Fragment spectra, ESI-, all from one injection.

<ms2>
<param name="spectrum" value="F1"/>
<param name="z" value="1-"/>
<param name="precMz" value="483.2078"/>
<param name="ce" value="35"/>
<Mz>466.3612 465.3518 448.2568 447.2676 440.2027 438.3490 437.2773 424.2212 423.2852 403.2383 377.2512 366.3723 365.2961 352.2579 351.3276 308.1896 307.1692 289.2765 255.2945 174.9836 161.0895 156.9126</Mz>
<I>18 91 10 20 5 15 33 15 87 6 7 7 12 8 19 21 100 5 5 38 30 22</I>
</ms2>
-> Composition C20H35O13-; not identified further. A better scan would help confirm this. Much of the strong signal is not assigned to this ion. Retention 2120 s.

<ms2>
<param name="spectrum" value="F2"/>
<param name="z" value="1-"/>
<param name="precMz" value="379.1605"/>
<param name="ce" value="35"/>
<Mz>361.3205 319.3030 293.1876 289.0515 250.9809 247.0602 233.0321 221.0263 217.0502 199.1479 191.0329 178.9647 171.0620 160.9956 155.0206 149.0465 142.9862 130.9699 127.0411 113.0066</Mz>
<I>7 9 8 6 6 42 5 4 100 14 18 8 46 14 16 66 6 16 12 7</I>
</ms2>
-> Ion formula probably C16H27O10-. Much of the strong signal is not assigned to this ion. Retention 2121 s.

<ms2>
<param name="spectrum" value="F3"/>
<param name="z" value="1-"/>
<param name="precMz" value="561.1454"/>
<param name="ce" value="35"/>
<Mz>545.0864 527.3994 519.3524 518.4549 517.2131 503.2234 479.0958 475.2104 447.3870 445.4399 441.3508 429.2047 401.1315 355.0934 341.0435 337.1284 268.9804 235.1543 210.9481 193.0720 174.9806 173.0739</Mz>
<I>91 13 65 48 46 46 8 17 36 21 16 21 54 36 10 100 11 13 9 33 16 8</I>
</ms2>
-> Ion formula probably C23H29O16-. Much of the strong signal is not assigned to this ion. Retention 2112 s.

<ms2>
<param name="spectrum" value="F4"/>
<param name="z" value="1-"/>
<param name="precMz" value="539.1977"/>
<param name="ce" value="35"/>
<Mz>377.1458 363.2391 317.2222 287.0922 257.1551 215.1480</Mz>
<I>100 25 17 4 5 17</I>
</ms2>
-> Ion formula probably C22H35O15-. (p = 0.65). Retention 2108 s.
Fragment ions: 257.1551: C17H21O2-; 287.0922: C16H15O5-; 377.1458: C16H25O10- (loss of C6H10O5)

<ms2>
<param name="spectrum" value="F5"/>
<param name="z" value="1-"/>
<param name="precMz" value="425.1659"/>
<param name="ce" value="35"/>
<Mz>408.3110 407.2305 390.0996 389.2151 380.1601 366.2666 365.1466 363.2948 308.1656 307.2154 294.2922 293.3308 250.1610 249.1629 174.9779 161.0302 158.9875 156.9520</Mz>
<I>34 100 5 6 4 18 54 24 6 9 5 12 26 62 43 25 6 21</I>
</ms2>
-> Ion formula probably C17H29O12-. Much of the strong signal is not assigned to this ion. Retention 2123 s.

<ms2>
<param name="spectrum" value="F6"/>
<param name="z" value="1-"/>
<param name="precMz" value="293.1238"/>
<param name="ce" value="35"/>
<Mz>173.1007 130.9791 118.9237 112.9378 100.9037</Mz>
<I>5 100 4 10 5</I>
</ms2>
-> Composition C12H21O8-; not identified further. A better scan would help confirm this. Much of the strong signal is not assigned to this ion. Retention 2119 s.

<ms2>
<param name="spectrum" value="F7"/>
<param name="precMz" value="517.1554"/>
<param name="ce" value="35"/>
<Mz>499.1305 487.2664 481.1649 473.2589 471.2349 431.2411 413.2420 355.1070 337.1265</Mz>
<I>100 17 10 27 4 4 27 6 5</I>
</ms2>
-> Ion formula probably C22H29O14-. Much of the strong signal is not assigned to this ion. The spectrum may be mixed. Retention 2114 s.

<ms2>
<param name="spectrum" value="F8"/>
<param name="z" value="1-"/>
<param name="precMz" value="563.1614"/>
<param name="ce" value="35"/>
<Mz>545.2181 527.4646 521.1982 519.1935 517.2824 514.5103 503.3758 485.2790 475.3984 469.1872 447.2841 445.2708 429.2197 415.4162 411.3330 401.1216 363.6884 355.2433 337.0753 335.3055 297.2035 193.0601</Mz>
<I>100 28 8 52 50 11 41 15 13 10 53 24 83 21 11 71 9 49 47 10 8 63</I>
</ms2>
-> Ion formula probably C23H31O16-. Much of the strong signal is not assigned to this ion. Retention 2115 s.

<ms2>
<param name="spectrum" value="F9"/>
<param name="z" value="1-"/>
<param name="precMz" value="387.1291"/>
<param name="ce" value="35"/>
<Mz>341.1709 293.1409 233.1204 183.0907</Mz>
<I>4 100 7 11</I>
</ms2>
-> Ion formula probably C17H23O10-. This ion alone may not settle the call. Retention 2116 s.

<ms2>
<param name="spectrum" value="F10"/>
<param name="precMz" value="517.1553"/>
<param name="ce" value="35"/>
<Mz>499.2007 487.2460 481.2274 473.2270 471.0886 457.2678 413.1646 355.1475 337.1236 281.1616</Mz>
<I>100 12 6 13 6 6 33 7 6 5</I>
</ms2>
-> Ion formula probably C22H29O14-. This ion alone may not settle the call. Much of the strong signal is not assigned to this ion. The spectrum may be mixed. Retention 2112 s.

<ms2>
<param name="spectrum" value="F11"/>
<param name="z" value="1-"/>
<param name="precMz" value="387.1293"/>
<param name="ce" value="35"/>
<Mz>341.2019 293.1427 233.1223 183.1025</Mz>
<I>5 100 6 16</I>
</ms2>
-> Ion formula probably C17H23O10-. This ion alone may not settle the call. Much of the strong signal is not assigned to this ion. Retention 2120 s.

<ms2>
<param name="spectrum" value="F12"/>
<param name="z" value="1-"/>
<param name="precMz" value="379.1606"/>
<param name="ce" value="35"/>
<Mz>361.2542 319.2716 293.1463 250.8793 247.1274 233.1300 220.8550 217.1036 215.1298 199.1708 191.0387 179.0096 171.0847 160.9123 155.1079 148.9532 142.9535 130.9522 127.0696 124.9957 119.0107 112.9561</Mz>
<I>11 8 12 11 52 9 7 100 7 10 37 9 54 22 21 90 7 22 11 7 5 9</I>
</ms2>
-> Ion formula probably C16H27O10-. Much of the strong signal is not assigned to this ion. Retention 2122 s.

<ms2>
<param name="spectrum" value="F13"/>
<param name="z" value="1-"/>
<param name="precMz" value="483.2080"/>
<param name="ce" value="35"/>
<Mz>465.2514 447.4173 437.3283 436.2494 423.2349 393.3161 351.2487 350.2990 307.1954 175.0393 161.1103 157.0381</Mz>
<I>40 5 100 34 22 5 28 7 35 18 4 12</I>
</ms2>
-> Composition C20H35O13-; not identified further. A better scan would help confirm this. Much of the strong signal is not assigned to this ion. Retention 2109 s.

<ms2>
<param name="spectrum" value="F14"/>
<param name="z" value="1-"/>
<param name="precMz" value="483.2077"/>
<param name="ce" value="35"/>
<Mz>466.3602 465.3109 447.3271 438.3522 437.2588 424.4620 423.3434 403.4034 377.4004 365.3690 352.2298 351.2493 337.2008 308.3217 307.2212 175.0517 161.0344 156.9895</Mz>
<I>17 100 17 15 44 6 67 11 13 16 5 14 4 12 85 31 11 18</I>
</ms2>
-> Composition C20H35O13-; not identified further. A better scan would help confirm this. Much of the strong signal is not assigned to this ion. Retention 2121 s.

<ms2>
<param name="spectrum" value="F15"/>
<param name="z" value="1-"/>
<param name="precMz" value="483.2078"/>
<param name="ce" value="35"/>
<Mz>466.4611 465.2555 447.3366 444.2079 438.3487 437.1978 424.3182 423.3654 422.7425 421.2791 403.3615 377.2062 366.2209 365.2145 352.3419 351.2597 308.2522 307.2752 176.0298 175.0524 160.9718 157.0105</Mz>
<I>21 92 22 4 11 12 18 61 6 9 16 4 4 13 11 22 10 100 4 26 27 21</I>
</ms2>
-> Composition C20H35O13-; not identified further. A better scan would help confirm this. Much of the strong signal is not assigned to this ion. Retention 2118 s.

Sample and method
Listed for the study as a whole: Petroselinum crispum, blank sample
Acquired on: LTQ-FT (Thermo Fisher Scientific)
Sample metadata: tissue: shoot; treatment: cultivation shelf grown, 15N labeled; cultivar: Paramount; organism: Petroselinum crispum
Data set: LC-MS analysis of parsley
Accession: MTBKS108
